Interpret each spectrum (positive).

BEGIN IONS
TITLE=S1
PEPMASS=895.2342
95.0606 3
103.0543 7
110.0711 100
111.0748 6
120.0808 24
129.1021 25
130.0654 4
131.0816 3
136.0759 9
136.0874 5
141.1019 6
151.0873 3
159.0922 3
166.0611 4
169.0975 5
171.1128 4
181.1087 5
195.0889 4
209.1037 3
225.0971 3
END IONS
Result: Fragments with one fitting formula: 141.1019 C7H13N2O+, 136.0759 C8H10NO+, 129.1021 C6H13N2O+, 120.0808 C8H10N+, 110.0711 C5H8N3+, 103.0543 C8H7+. The spectrum may be mixed. Retention time: 16.7 min. Energy setting: 50.

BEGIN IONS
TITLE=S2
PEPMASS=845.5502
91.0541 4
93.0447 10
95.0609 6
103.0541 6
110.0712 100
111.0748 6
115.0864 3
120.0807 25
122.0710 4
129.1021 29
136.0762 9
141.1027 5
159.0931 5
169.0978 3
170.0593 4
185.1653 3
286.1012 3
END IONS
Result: Fragments with one fitting formula: 129.1021 C6H13N2O+, 120.0807 C8H10N+, 110.0712 C5H8N3+, 103.0541 C8H7+, 93.0447 C5H5N2+. The spectrum may be mixed. Retention time: 16.7 min. Energy setting: 50.

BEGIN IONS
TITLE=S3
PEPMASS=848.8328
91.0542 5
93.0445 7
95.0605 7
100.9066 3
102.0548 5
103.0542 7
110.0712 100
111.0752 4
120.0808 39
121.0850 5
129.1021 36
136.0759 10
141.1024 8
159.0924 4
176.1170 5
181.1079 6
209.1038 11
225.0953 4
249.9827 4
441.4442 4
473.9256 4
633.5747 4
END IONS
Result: Fragments with one fitting formula: 141.1024 C7H13N2O+, 136.0759 C8H10NO+, 129.1021 C6H13N2O+, 120.0808 C8H10N+, 110.0712 C5H8N3+, 103.0542 C8H7+, 102.0548 C4H8NO2+, 95.0605 C5H7N2+, 93.0445 C5H5N2+, 91.0542 C7H7+. The spectrum may be mixed. Retention time: 16.7 min. Energy setting: 50.

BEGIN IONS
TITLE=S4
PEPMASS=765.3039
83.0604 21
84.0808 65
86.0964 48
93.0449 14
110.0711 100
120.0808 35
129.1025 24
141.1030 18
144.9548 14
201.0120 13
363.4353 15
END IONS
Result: Fragments with one fitting formula: 129.1025 C6H13N2O+, 120.0808 C8H10N+, 110.0711 C5H8N3+, 93.0449 C5H5N2+, 86.0964 C5H12N+, 84.0808 C5H10N+, 83.0604 C4H7N2+. Retention time: 16.7 min. Energy setting: 50.

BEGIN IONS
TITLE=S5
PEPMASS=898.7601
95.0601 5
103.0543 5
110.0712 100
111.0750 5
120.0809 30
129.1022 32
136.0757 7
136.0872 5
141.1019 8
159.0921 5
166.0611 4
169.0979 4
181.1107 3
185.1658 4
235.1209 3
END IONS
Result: Fragments with one fitting formula: 141.1019 C7H13N2O+, 136.0757 C8H10NO+, 129.1022 C6H13N2O+, 120.0809 C8H10N+, 110.0712 C5H8N3+, 95.0601 C5H7N2+. Retention time: 16.7 min. Energy setting: 50.

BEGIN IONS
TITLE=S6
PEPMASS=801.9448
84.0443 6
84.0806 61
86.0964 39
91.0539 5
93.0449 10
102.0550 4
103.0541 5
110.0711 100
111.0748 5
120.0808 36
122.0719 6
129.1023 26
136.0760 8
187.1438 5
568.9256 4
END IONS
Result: Fragments with one fitting formula: 136.0760 C8H10NO+, 129.1023 C6H13N2O+, 120.0808 C8H10N+, 110.0711 C5H8N3+, 103.0541 C8H7+, 93.0449 C5H5N2+, 86.0964 C5H12N+, 84.0806 C5H10N+, 84.0443 C4H6NO+. The spectrum may be mixed. Retention time: 16.7 min. Energy setting: 50.

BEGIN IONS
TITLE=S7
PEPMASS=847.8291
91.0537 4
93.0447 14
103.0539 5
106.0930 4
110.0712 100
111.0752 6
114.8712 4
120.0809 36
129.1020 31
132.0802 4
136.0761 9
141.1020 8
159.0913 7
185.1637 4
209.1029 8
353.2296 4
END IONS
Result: Fragments with one fitting formula: 159.0913 C10H11N2+, 141.1020 C7H13N2O+, 129.1020 C6H13N2O+, 120.0809 C8H10N+, 110.0712 C5H8N3+, 103.0539 C8H7+, 93.0447 C5H5N2+. The spectrum may be mixed. Retention time: 16.7 min. Energy setting: 50.

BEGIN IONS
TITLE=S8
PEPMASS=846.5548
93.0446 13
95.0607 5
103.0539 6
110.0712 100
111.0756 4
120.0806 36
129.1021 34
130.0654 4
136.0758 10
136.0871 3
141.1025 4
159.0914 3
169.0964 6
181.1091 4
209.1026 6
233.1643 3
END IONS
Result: Fragments with one fitting formula: 136.0758 C8H10NO+, 129.1021 C6H13N2O+, 120.0806 C8H10N+, 110.0712 C5H8N3+, 103.0539 C8H7+, 93.0446 C5H5N2+. The spectrum may be mixed. Retention time: 16.7 min. Energy setting: 50.

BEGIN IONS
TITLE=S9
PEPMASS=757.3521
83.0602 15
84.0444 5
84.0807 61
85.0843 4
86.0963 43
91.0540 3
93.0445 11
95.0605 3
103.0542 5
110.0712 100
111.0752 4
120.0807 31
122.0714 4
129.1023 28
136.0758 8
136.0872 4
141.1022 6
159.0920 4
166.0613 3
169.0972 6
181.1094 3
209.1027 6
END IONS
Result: Fragments with one fitting formula: 169.0972 C8H13N2O2+, 141.1022 C7H13N2O+, 136.0758 C8H10NO+, 129.1023 C6H13N2O+, 120.0807 C8H10N+, 110.0712 C5H8N3+, 93.0445 C5H5N2+, 86.0963 C5H12N+, 84.0807 C5H10N+, 84.0444 C4H6NO+, 83.0602 C4H7N2+. The spectrum may be mixed. Retention time: 16.7 min. Energy setting: 50.

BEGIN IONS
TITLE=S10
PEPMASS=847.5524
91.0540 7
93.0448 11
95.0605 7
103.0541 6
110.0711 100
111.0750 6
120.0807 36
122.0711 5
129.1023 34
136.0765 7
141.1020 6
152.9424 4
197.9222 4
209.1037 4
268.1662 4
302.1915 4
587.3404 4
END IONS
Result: Fragments with one fitting formula: 141.1020 C7H13N2O+, 129.1023 C6H13N2O+, 120.0807 C8H10N+, 110.0711 C5H8N3+, 103.0541 C8H7+, 95.0605 C5H7N2+, 93.0448 C5H5N2+, 91.0540 C7H7+. The spectrum may be mixed. Retention time: 16.7 min. Energy setting: 50.

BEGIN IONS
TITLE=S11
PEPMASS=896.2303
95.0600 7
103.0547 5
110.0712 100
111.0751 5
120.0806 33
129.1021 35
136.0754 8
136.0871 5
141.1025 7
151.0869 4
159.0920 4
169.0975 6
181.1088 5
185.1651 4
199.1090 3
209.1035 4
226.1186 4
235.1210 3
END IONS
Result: Fragments with one fitting formula: 169.0975 C8H13N2O2+, 141.1025 C7H13N2O+, 136.0754 C8H10NO+, 129.1021 C6H13N2O+, 120.0806 C8H10N+, 110.0712 C5H8N3+, 95.0600 C5H7N2+. The spectrum may be mixed. Retention time: 16.7 min. Energy setting: 50.

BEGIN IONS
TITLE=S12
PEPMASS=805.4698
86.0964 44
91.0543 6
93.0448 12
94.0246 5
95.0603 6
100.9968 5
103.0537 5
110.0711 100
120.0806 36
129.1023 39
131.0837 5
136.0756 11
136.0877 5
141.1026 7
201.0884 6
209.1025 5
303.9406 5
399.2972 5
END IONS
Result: Fragments with one fitting formula: 136.0756 C8H10NO+, 129.1023 C6H13N2O+, 120.0806 C8H10N+, 110.0711 C5H8N3+, 103.0537 C8H7+, 95.0603 C5H7N2+, 93.0448 C5H5N2+, 91.0543 C7H7+, 86.0964 C5H12N+. The spectrum may be mixed. Retention time: 16.7 min. Energy setting: 50.

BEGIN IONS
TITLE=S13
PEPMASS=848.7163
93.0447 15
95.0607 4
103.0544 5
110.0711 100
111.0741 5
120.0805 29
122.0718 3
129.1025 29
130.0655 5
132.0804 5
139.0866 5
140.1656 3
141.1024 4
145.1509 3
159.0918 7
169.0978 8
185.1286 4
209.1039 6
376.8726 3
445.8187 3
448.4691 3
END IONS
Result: Fragments with one fitting formula: 159.0918 C10H11N2+, 132.0804 C9H10N+, 129.1025 C6H13N2O+, 120.0805 C8H10N+, 110.0711 C5H8N3+, 93.0447 C5H5N2+. The spectrum may be mixed. Retention time: 16.8 min. Energy setting: 50.

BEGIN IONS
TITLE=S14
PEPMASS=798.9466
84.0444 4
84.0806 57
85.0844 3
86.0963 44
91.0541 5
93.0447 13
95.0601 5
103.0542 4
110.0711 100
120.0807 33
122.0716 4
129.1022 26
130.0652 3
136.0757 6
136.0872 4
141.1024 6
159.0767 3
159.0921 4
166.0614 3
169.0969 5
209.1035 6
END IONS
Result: Fragments with one fitting formula: 141.1024 C7H13N2O+, 136.0757 C8H10NO+, 129.1022 C6H13N2O+, 120.0807 C8H10N+, 110.0711 C5H8N3+, 93.0447 C5H5N2+, 86.0963 C5H12N+, 84.0806 C5H10N+. The spectrum may be mixed. Retention time: 16.8 min. Energy setting: 50.

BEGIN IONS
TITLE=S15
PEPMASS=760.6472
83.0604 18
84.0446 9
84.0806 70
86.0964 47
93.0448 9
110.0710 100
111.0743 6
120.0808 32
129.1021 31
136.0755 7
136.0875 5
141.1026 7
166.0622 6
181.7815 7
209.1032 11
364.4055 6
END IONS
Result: Fragments with one fitting formula: 136.0755 C8H10NO+, 129.1021 C6H13N2O+, 120.0808 C8H10N+, 110.0710 C5H8N3+, 93.0448 C5H5N2+, 86.0964 C5H12N+, 84.0806 C5H10N+, 84.0446 C4H6NO+, 83.0604 C4H7N2+. The spectrum may be mixed. Retention time: 16.8 min. Energy setting: 50.

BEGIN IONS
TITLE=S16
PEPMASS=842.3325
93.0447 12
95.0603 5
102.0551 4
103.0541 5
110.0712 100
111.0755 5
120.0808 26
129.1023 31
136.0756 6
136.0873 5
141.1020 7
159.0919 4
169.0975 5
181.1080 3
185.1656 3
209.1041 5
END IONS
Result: Reads as multiply charged ion. This ion alone may not settle the call. The spectrum may be mixed. Retention time: 16.8 min. Energy setting: 50.

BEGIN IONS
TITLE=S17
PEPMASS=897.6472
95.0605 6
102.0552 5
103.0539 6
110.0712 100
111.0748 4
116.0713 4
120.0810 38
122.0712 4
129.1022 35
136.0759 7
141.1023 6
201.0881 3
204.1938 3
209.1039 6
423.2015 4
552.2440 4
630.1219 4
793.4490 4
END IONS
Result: Fragments with one fitting formula: 141.1023 C7H13N2O+, 136.0759 C8H10NO+, 129.1022 C6H13N2O+, 120.0810 C8H10N+, 110.0712 C5H8N3+, 103.0539 C8H7+, 102.0552 C4H8NO2+, 95.0605 C5H7N2+. The spectrum may be mixed. Retention time: 16.8 min. Energy setting: 50.

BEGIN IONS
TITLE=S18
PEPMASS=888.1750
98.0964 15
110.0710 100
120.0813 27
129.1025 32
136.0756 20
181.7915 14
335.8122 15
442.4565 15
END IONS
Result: Fragments with one fitting formula: 136.0756 C8H10NO+, 129.1025 C6H13N2O+, 110.0710 C5H8N3+, 98.0964 C6H12N+. The spectrum may be mixed. Retention time: 16.8 min. Energy setting: 50.

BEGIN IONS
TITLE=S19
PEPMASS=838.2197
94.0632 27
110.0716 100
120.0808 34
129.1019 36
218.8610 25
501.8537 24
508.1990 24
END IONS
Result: Fragments with one fitting formula: 129.1019 C6H13N2O+, 120.0808 C8H10N+, 110.0716 C5H8N3+. The spectrum may be mixed. Retention time: 16.8 min. Energy setting: 50.

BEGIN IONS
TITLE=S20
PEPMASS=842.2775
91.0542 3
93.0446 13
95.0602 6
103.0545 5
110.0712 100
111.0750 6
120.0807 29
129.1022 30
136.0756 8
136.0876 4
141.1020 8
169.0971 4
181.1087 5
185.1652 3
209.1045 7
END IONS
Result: Fragments with one fitting formula: 141.1020 C7H13N2O+, 136.0756 C8H10NO+, 129.1022 C6H13N2O+, 120.0807 C8H10N+, 110.0712 C5H8N3+, 95.0602 C5H7N2+, 93.0446 C5H5N2+. The spectrum may be mixed. Retention time: 16.8 min. Energy setting: 50.

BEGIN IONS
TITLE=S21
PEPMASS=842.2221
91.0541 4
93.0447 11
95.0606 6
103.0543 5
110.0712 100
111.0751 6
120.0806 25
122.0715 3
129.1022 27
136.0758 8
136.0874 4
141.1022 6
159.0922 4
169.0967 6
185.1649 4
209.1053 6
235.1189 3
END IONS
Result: Fragments with one fitting formula: 169.0967 C8H13N2O2+, 141.1022 C7H13N2O+, 136.0758 C8H10NO+, 129.1022 C6H13N2O+, 120.0806 C8H10N+, 110.0712 C5H8N3+, 103.0543 C8H7+, 95.0606 C5H7N2+, 93.0447 C5H5N2+. The spectrum may be mixed. Retention time: 16.8 min. Energy setting: 50.

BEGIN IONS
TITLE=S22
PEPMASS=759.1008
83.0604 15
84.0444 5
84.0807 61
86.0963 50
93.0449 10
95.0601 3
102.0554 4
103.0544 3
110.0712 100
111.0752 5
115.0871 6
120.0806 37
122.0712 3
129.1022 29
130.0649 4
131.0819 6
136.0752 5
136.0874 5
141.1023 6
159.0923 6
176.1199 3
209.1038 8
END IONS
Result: Fragments with one fitting formula: 141.1023 C7H13N2O+, 129.1022 C6H13N2O+, 120.0806 C8H10N+, 110.0712 C5H8N3+, 93.0449 C5H5N2+, 86.0963 C5H12N+, 84.0807 C5H10N+, 84.0444 C4H6NO+, 83.0604 C4H7N2+. The spectrum may be mixed. Retention time: 16.9 min. Energy setting: 50.

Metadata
Species: Homo sapiens (uninfected)
Mass spectrometer: Thermo Orbitrap Exploris 240
Sample metadata: time: 12 h; material: red blood cells; dose: 41 µM; health: uninfected; chromatography: HILIC; Atlantis Premier BEH Z-HILIC (100 x 2.1mm, 1.7um)
Project: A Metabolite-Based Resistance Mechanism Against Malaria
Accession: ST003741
